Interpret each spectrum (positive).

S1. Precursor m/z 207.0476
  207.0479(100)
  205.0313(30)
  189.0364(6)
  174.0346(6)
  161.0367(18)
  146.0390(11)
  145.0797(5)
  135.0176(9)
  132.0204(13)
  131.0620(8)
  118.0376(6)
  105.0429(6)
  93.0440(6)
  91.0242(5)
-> Precursor loses H2O to 189.0364. Observed at 3.7 min.

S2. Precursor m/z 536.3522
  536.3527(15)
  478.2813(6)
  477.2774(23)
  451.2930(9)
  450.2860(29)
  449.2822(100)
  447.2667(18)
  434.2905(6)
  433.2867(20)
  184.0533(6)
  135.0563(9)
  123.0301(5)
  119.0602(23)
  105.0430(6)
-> Precursor loses C3H9N to 477.2774. By mass alone: 119.0602 C7H7N2+. Observed at 4.5 min.

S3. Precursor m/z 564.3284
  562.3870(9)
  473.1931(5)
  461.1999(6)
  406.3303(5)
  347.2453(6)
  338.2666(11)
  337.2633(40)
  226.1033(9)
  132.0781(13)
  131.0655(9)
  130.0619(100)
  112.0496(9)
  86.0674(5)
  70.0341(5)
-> Candidate ion formulas, none certain: C29H46N3O8+, score 0.12. Observed at 4.9 min.

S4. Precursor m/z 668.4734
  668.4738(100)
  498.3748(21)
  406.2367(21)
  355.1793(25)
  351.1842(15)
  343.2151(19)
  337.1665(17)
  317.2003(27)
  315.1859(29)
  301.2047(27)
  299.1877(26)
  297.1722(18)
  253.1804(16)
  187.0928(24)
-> Unassigned. Observed at 5.5 min.

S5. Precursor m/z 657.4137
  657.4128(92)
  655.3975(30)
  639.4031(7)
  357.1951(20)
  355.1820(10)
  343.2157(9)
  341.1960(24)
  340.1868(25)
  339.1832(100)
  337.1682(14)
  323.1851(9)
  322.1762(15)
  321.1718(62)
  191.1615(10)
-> Candidate ion formulas, none certain: C37H57N2O8+, score 0.35. Observed at 6.3 min.

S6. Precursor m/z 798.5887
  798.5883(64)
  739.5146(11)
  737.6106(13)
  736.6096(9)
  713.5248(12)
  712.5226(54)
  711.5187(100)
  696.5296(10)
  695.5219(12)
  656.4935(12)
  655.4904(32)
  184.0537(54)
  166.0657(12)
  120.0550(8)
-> Precursor loses C3H9N to 739.5146. By mass alone: 120.0550 C6H6N3+. Observed at 7.2 min.

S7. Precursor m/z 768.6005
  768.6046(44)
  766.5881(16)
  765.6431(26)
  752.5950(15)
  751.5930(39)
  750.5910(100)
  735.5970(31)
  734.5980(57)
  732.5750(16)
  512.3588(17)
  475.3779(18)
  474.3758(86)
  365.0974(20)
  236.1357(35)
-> Precursor loses H2O to 750.5910, 2 H2O to 732.5750. Observed at 8.0 min.

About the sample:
Organism or sample type: Cortinarius collinitus
MS platform: impact HD
Setting: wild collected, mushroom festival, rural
Material: mushroom fruiting body tissue
Extract: methanol
Data set: Mount Pisgah Mushrooms 2019 Samples
MassIVE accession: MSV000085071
